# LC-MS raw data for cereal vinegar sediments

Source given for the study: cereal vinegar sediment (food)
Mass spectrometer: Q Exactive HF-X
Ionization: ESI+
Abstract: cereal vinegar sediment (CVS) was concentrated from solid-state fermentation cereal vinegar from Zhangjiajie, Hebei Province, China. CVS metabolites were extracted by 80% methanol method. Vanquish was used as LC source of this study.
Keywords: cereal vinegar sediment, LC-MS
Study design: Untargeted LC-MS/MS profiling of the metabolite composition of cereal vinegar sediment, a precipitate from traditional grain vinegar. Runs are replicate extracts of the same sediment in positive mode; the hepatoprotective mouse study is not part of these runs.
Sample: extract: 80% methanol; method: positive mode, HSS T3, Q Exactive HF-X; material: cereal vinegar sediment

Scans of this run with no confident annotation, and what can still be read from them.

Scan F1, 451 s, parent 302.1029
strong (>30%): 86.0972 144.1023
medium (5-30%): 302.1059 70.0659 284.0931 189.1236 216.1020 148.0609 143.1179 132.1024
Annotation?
Tentative composition C16H16NO5+. This ion alone may not settle the call.

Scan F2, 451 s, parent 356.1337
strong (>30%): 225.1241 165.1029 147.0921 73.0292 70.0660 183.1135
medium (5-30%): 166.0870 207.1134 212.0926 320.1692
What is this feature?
Composition C16H22NO8+; not identified further. A better scan would help confirm this. Much of the strong signal is not assigned to this ion.

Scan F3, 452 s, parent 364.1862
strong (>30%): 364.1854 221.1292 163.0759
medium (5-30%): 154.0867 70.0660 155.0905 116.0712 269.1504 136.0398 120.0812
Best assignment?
Formula candidates: C18H26N3O5+ (69% of fragment height). If right, neutral C18H25N3O5, [M+H]+. If C18H26N3O5+: peaks explained: 269.1504 C13H21N2O4+, 221.1292 C12H17N2O2+, 163.0759 C10H11O2+, 154.0867 C8H12NO2+, 136.0398 C7H6NO2+, 120.0812 C8H10N+, 116.0712 C5H10NO2+, 70.0660 C4H8N+.

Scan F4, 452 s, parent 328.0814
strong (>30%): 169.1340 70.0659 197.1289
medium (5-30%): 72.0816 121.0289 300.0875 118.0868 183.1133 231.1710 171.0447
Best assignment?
Mass differences fit CO to 300.0875. Fragments with one fitting formula: 118.0868 C5H12NO2+, 72.0816 C4H10N+, 70.0659 C4H8N+. Often a marker: 70.0659 (proline immonium); isomers are possible.

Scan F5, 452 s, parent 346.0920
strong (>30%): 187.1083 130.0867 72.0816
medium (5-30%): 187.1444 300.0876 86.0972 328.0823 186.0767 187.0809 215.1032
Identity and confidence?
Mass differences fit H2O to 328.0823, CH2O2 to 300.0876. Fragments with one fitting formula: 130.0867 C6H12NO2+, 86.0972 C5H12N+, 72.0816 C4H10N+. Often a marker: 86.0972 (leucine or isoleucine immonium); isomers are possible.

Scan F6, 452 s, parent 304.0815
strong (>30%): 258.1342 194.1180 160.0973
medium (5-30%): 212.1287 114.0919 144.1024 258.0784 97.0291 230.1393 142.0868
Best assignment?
Mass differences fit CH2O2 to 258.0784. Fragments with one fitting formula: 160.0973 C7H14NO3+, 144.1024 C7H14NO2+, 142.0868 C7H12NO2+, 114.0919 C6H12NO+, 97.0291 C5H5O2+.

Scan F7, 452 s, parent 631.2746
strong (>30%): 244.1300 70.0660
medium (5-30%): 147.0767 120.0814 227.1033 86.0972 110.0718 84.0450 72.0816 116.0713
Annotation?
Fragments with one fitting formula: 147.0767 C5H11N2O3+, 120.0814 C8H10N+, 116.0713 C5H10NO2+, 110.0718 C5H8N3+, 86.0972 C5H12N+, 84.0450 C4H6NO+, 72.0816 C4H10N+, 70.0660 C4H8N+. Often a marker: 120.0814 (phenylalanine immonium), 70.0660 (proline immonium); isomers are possible.

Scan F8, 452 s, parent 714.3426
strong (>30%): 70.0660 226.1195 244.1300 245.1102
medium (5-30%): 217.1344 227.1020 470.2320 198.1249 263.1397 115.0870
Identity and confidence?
Fragments with one fitting formula: 115.0870 C5H11N2O+, 70.0660 C4H8N+. Often a marker: 70.0660 (proline immonium); isomers are possible.

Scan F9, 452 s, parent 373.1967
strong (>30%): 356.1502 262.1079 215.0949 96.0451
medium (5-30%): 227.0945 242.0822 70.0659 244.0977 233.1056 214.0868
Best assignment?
C17H29N2O7+; most likely C17H28N2O7 as [M+H]+. No structure assigned. A better scan would help confirm this. Confidence 0.75.
Peak assignments: 262.1079 = C14H16NO4+; 244.0977 = C14H14NO3+; 242.0822 = C14H12NO3+; 227.0945 = C14H13NO2+•; 96.0451 = C5H6NO+; 70.0659 = C4H8N+

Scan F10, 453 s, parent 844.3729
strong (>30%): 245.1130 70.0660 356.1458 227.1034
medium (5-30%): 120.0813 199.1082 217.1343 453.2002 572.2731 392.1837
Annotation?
Tentative composition C39H54N7O14+. Confidence 0.53.
Peak assignments: 245.1130 = C8H15N5O4+•; 227.1034 = C10H15N2O4+; 217.1343 = C13H17N2O+; 199.1082 = C9H15N2O3+; 120.0813 = C8H10N+; 70.0660 = C4H8N+

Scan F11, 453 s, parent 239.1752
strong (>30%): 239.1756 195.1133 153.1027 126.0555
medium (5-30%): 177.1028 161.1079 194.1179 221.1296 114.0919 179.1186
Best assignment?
Mass differences fit C2H7N to 194.1179. Formula candidates: C13H23N2O2+ (86% of fragment height). If right, neutral C13H22N2O2, [M+H]+. If C13H23N2O2+: fragment formulas: 195.1133 C10H15N2O2+, 194.1179 C11H16NO2+, 179.1186 C10H15N2O+, 177.1028 C10H13N2O+, 161.1079 C10H13N2+, 153.1027 C8H13N2O+, 126.0555 C6H8NO2+, 114.0919 C6H12NO+.

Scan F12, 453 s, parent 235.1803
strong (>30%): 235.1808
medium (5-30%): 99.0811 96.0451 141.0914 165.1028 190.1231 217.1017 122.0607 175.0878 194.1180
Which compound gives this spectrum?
Mass differences fit C2H7N to 190.1231. Fragments with one fitting formula: 165.1028 C9H13N2O+, 122.0607 C7H8NO+, 99.0811 C6H11O+, 96.0451 C5H6NO+.

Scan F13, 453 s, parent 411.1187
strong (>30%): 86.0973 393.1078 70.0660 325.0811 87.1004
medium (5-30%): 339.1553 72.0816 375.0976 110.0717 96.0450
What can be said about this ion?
Fragments with one fitting formula: 110.0717 C5H8N3+, 96.0450 C5H6NO+, 86.0973 C5H12N+, 72.0816 C4H10N+, 70.0660 C4H8N+. Often a marker: 110.0717 (histidine immonium), 86.0973 (leucine or isoleucine immonium), 70.0660 (proline immonium); isomers are possible.

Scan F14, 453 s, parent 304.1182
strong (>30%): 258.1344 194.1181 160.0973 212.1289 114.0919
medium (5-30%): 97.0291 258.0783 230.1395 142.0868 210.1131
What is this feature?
Tentative composition C16H18NO5+.

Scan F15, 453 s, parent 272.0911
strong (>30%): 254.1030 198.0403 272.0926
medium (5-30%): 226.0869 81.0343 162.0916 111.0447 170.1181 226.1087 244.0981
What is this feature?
Mass differences fit CO to 244.0981, CH2O2 to 226.0869. Fragments with one fitting formula: 162.0916 C10H12NO+, 111.0447 C6H7O2+, 81.0343 C5H5O+.

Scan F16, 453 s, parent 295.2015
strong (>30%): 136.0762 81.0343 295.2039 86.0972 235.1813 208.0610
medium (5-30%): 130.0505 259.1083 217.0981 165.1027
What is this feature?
Mass differences fit C2H4O2 to 235.1813. Fragments with one fitting formula: 165.1027 C9H13N2O+, 136.0762 C8H10NO+, 130.0505 C5H8NO3+, 86.0972 C5H12N+, 81.0343 C5H5O+. Often a marker: 136.0762 (tyrosine immonium), 86.0972 (leucine or isoleucine immonium); isomers are possible. Formula candidates: C16H27N2O3+ (73% of fragment height).

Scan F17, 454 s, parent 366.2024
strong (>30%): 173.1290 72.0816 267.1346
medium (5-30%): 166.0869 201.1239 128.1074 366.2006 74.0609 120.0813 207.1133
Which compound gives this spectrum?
Tentatively Thr-Val-Phe, CC(C)C(NC(=O)C(N)C(C)O)C(=O)NC(Cc1ccccc1)C(=O)O or a related isomer (C18H27N3O5, [M+H]+). Likely class: Polypeptides. Confidence 0.52.
Chance of each structure for C18H27N3O5 [M+H]+: Val-Thr-Phe, CC(C)C(N)C(=O)NC(C(=O)NC(Cc1ccccc1)C(=O)O)C(C)O: 0.26; Thr-Val-Phe, CC(C)C(NC(=O)C(N)C(C)O)C(=O)NC(Cc1ccccc1)C(=O)O: 0.08; something else: 0.66
Peak assignments: 366.2006 = C18H28N3O5+ (precursor); 267.1346 = C13H19N2O4+; 207.1133 = C11H15N2O2+; 201.1239 = C9H17N2O3+; 173.1290 = C8H17N2O2+; 166.0869 = C9H12NO2+; 128.1074 = C7H14NO+; 120.0813 = C8H10N+; 74.0609 = C3H8NO+; 72.0816 = C4H10N+

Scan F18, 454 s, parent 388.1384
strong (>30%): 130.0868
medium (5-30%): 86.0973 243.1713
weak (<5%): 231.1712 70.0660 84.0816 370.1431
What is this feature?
Fragments with one fitting formula: 130.0868 C6H12NO2+, 86.0973 C5H12N+. Often a marker: 86.0973 (leucine or isoleucine immonium); isomers are possible.

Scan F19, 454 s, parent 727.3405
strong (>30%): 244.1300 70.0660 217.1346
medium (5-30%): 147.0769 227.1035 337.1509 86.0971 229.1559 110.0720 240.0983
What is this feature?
Fragments with one fitting formula: 147.0769 C5H11N2O3+, 110.0720 C5H8N3+, 86.0971 C5H12N+, 70.0660 C4H8N+. Often a marker: 70.0660 (proline immonium); isomers are possible.

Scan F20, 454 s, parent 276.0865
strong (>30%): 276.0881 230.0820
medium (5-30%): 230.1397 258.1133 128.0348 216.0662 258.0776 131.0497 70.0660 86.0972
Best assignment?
Composition C14H14NO5+; not identified further. A better scan would help confirm this. Confidence 0.97.
Peak assignments: 276.0881 = C14H14NO5+ (precursor); 258.0776 = C14H12NO4+; 230.0820 = C13H12NO3+; 216.0662 = C12H10NO3+; 131.0497 = C9H7O+; 128.0348 = C5H6NO3+; 70.0660 = C4H8N+

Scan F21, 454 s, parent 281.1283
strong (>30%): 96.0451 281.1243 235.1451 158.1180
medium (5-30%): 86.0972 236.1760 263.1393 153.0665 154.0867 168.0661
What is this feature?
Tentative composition C17H17N2O2+.

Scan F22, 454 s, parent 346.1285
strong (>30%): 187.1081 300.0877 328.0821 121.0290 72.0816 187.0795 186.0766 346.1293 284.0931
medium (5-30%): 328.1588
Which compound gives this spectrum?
Mass differences fit C2H6O to 300.0877. Fragments with one fitting formula: 72.0816 C4H10N+.

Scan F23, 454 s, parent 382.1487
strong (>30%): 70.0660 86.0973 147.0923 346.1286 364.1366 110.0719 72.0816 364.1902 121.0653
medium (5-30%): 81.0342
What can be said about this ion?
Mass differences fit 2 H2O to 346.1286. Fragments with one fitting formula: 147.0923 C9H11N2+, 121.0653 C8H9O+, 110.0719 C5H8N3+, 86.0973 C5H12N+, 81.0342 C5H5O+, 72.0816 C4H10N+, 70.0660 C4H8N+. Often a marker: 110.0719 (histidine immonium), 86.0973 (leucine or isoleucine immonium), 70.0660 (proline immonium); isomers are possible.

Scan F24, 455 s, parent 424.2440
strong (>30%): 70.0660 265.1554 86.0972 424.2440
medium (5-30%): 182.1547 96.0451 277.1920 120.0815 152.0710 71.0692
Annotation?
Tentative composition C21H34N3O6+. Confidence 0.53.
Peak assignments: 424.2440 = C21H34N3O6+ (precursor); 277.1920 = C16H25N2O2+; 265.1554 = C14H21N2O3+; 182.1547 = C11H20NO+; 152.0710 = C8H10NO2+; 120.0815 = C8H10N+; 96.0451 = C5H6NO+; 86.0972 = C5H12N+; 70.0660 = C4H8N+

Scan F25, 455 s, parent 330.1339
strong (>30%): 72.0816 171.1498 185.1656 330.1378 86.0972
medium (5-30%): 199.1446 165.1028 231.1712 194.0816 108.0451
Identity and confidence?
Tentative composition C18H20NO5+. A better scan would help confirm this.

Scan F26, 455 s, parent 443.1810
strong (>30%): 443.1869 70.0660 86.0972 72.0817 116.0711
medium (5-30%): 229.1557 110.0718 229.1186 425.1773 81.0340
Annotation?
Fragments with one fitting formula: 116.0711 C5H10NO2+, 110.0718 C5H8N3+, 86.0972 C5H12N+, 81.0340 C5H5O+, 70.0660 C4H8N+. Often a marker: 110.0718 (histidine immonium), 86.0972 (leucine or isoleucine immonium), 70.0660 (proline immonium); isomers are possible.

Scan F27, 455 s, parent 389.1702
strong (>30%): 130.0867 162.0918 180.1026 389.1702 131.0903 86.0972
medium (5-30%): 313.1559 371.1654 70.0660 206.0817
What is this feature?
Fragments with one fitting formula: 130.0867 C6H12NO2+, 86.0972 C5H12N+, 70.0660 C4H8N+. Often a marker: 86.0972 (leucine or isoleucine immonium), 70.0660 (proline immonium); isomers are possible. Formula candidates: C20H25N2O6+ (71% of fragment height).

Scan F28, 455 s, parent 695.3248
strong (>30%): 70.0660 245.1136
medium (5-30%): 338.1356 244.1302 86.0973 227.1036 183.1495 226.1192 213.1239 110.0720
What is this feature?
Fragments with one fitting formula: 110.0720 C5H8N3+, 86.0973 C5H12N+, 70.0660 C4H8N+. Often a marker: 70.0660 (proline immonium); isomers are possible.

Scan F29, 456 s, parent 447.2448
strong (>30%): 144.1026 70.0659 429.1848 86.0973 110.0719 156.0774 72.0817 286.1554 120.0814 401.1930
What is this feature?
Fragments with one fitting formula: 156.0774 C6H10N3O2+, 144.1026 C7H14NO2+, 120.0814 C8H10N+, 110.0719 C5H8N3+, 86.0973 C5H12N+, 70.0659 C4H8N+. Often a marker: 120.0814 (phenylalanine immonium), 110.0719 (histidine immonium), 86.0973 (leucine or isoleucine immonium); isomers are possible.

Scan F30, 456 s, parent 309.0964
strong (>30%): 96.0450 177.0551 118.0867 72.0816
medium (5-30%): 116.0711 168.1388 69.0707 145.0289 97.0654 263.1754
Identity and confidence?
Mass differences fit C5H8O4 to 177.0551. Fragments with one fitting formula: 118.0867 C5H12NO2+, 116.0711 C5H10NO2+, 97.0654 C6H9O+, 96.0450 C5H6NO+, 72.0816 C4H10N+, 69.0707 C5H9+.

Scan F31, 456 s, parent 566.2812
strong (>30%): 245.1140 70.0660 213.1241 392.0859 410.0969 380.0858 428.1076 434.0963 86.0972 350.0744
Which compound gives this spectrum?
Fragments with one fitting formula: 86.0972 C5H12N+, 70.0660 C4H8N+. Often a marker: 86.0972 (leucine or isoleucine immonium), 70.0660 (proline immonium); isomers are possible.

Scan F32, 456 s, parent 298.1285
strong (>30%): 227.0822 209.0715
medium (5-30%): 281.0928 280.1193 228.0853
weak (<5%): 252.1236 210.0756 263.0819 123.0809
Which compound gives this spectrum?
Tentative composition C14H20NO6+. A better scan would help confirm this. Much of the strong signal is not assigned to this ion.

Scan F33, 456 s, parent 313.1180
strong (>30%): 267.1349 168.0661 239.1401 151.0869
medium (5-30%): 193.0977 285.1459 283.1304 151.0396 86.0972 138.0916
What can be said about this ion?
Fragments with one fitting formula: 168.0661 C8H10NO3+, 151.0869 C8H11N2O+, 138.0916 C8H12NO+, 86.0972 C5H12N+.

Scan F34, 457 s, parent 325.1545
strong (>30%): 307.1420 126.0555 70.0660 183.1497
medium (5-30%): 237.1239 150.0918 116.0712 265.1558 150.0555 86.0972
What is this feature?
Tentative composition C19H21N2O3+. This ion alone may not settle the call. Confidence 0.70.
Peak assignments: 237.1239 = C12H17N2O3+; 150.0918 = C9H12NO+; 150.0555 = C8H8NO2+; 126.0555 = C6H8NO2+; 116.0712 = C5H10NO2+; 86.0972 = C5H12N+; 70.0660 = C4H8N+
